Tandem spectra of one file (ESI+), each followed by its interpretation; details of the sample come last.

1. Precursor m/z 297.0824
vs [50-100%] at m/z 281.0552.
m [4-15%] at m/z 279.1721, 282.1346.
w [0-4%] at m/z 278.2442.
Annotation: Reads as siloxane background ion. This scan alone may not settle the call. Observed at 2038 s. CE 35.

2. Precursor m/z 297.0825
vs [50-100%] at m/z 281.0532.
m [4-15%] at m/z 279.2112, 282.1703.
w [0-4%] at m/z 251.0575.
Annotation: Reads as siloxane background ion. This scan alone may not settle the call. Observed at 2115 s. CE 35.

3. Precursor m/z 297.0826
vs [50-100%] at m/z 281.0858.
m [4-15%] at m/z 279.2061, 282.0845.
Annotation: Reads as siloxane background ion. This scan alone may not settle the call. Observed at 2079 s. CE 35.

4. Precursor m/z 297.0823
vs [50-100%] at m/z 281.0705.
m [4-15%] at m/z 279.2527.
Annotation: Reads as siloxane background ion. This scan alone may not settle the call. Observed at 2005 s. CE 35.

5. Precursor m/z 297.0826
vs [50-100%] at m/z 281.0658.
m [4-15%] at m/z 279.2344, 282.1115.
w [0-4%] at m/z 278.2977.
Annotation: Reads as siloxane background ion. This scan alone may not settle the call. Observed at 2077 s. CE 35.

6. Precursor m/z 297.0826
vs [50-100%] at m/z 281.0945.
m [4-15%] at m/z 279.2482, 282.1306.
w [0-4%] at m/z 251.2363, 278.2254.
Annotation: Reads as siloxane background ion. This scan alone may not settle the call. Observed at 2097 s. CE 35.

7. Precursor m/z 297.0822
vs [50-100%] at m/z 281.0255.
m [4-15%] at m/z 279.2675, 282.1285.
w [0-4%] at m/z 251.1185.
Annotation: Reads as siloxane background ion. This scan alone may not settle the call. Observed at 2110 s. CE 35.

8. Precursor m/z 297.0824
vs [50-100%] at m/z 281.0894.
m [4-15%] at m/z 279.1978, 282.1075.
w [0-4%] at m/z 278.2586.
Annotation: Reads as siloxane background ion. This scan alone may not settle the call. Observed at 1997 s. CE 35.

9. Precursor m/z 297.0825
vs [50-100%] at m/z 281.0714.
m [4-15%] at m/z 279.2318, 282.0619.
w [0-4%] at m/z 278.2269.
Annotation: Reads as siloxane background ion. This scan alone may not settle the call. Observed at 2082 s. CE 35.

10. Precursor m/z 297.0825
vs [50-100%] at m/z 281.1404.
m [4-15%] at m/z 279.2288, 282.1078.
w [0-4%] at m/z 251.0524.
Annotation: Reads as siloxane background ion. This scan alone may not settle the call. Observed at 2051 s. CE 35.

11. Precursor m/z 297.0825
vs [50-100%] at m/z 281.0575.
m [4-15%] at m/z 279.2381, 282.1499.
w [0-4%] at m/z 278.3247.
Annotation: Reads as siloxane background ion. This scan alone may not settle the call. Observed at 2048 s. CE 35.

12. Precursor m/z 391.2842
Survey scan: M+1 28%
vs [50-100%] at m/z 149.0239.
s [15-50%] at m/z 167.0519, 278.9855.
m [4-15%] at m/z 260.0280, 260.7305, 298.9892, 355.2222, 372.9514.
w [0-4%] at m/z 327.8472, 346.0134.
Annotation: Tentative composition C24H39O4+. Observed at 2059 s. CE 35.
Assigned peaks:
  149.0239 C8H5O3+

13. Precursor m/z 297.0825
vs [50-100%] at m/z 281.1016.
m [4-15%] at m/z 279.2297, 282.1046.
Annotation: Reads as siloxane background ion. This scan alone may not settle the call. Observed at 2113 s. CE 35.

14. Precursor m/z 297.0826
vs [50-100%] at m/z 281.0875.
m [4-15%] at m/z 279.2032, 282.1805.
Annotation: Reads as siloxane background ion. This scan alone may not settle the call. Observed at 2107 s. CE 35.

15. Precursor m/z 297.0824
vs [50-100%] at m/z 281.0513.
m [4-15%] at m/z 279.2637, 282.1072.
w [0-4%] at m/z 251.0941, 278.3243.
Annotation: Reads as siloxane background ion. This scan alone may not settle the call. Observed at 2089 s. CE 35.

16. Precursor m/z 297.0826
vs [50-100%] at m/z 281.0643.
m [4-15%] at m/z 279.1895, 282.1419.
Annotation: Reads as siloxane background ion. This scan alone may not settle the call. Observed at 2074 s. CE 35.

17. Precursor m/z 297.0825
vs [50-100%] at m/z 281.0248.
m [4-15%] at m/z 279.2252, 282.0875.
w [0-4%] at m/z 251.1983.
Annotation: Reads as siloxane background ion. This scan alone may not settle the call. Observed at 2059 s. CE 35.

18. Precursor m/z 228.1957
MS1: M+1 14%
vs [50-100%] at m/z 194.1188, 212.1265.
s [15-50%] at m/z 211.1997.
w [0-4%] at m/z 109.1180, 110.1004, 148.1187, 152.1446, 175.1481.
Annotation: Tentative composition C13H26NO2+. This scan alone may not settle the call. Some main peaks are unassigned, so the spectrum may be mixed. Observed at 2129 s. CE 35.

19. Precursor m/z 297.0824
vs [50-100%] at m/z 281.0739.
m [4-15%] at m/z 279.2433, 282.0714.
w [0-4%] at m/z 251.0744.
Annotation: Reads as siloxane background ion. This scan alone may not settle the call. Observed at 2105 s. CE 35.

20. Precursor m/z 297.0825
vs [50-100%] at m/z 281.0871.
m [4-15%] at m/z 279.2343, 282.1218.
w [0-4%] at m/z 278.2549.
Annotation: Reads as siloxane background ion. This scan alone may not settle the call. Observed at 2102 s. CE 35.

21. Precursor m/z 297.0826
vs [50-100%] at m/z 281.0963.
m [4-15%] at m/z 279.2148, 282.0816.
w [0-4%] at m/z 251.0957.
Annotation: Reads as siloxane background ion. This scan alone may not settle the call. Observed at 2040 s. CE 35.

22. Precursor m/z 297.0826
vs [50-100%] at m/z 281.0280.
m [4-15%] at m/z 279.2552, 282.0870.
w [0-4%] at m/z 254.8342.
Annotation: Reads as siloxane background ion. This scan alone may not settle the call. Observed at 2095 s. CE 35.

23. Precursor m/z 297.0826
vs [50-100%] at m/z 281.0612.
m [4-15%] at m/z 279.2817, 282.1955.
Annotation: Reads as siloxane background ion. This scan alone may not settle the call. Observed at 2056 s. CE 35.

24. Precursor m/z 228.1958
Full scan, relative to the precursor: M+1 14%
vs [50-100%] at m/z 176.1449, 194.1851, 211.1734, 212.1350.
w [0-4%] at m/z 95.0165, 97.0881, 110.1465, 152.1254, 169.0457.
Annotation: Tentative composition C13H26NO2+. This scan alone may not settle the call. Some main peaks are unassigned, so the spectrum may be mixed. Observed at 2127 s. CE 35.

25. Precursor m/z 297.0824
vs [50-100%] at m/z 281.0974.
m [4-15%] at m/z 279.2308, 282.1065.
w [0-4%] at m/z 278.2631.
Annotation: Reads as siloxane background ion. This scan alone may not settle the call. Observed at 2087 s. CE 35.

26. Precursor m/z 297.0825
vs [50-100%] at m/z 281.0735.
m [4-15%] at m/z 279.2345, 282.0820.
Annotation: Reads as siloxane background ion. This scan alone may not settle the call. Observed at 2043 s. CE 35.

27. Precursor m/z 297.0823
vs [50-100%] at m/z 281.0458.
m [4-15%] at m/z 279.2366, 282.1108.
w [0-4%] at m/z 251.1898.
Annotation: Reads as siloxane background ion. This scan alone may not settle the call. Observed at 2092 s. CE 35.

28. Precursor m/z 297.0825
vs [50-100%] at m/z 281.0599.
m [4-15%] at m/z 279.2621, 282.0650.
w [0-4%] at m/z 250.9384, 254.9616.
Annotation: Reads as siloxane background ion. This scan alone may not settle the call. Observed at 2002 s. CE 35.

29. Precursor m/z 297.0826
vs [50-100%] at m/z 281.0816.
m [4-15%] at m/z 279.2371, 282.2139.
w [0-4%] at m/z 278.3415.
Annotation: Reads as siloxane background ion. This scan alone may not settle the call. Observed at 2100 s. CE 35.

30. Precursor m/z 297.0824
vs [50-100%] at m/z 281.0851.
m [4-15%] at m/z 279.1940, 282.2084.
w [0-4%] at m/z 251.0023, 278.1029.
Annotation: Reads as siloxane background ion. This scan alone may not settle the call. Observed at 1999 s. CE 35.

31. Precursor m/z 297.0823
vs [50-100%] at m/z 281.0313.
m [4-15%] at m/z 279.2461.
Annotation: Reads as siloxane background ion. This scan alone may not settle the call. Observed at 1994 s. CE 35.

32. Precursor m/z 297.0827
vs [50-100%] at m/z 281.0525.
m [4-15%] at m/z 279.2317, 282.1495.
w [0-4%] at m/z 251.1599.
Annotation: Reads as siloxane background ion. Observed at 2084 s. CE 35.

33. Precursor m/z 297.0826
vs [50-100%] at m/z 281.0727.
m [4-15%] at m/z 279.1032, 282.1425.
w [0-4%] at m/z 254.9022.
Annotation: Reads as siloxane background ion. This scan alone may not settle the call. Observed at 2046 s. CE 35.

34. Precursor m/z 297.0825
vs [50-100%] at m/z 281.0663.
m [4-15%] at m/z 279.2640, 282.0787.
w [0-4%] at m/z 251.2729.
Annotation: Reads as siloxane background ion. This scan alone may not settle the call. Observed at 2053 s. CE 35.

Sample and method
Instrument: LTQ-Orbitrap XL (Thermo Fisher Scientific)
Run details: blank injection
Data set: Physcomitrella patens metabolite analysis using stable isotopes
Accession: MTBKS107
